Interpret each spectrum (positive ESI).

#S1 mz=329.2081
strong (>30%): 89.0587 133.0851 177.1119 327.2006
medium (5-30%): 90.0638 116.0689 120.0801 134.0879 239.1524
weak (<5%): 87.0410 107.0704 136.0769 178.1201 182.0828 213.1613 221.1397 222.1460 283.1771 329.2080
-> Fragments with one fitting formula: 133.0851 C6H13O3+, 120.0801 C8H10N+. Commonly read as 133.0851 (polyethylene glycol unit), though other structures fit. Observed at 2.4 min.

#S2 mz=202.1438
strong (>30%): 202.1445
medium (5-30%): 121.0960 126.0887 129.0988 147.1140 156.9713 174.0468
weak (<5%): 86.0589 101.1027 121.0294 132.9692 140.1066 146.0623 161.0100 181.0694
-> Best ion formula, uncertain: C10H20NO3+. Observed at 2.5 min.

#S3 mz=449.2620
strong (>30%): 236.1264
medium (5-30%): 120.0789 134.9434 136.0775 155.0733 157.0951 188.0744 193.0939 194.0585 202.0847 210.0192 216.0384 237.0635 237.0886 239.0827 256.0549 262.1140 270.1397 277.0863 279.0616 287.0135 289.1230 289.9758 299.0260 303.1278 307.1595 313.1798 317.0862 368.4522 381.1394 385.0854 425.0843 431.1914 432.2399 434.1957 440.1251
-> Best ion formula, uncertain: C22H38N2NaO6+. This ion alone may not settle the call. Confidence 0.87. Observed at 2.8 min.

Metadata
Organism or sample type: Homo sapiens
Instrument: maXis impact HD
Extract: 90% ethanol-water
Method: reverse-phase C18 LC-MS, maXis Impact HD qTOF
Material: stool (fecal swab)
Dataset: American Gut Phase 1 - Metabolomics
MassIVE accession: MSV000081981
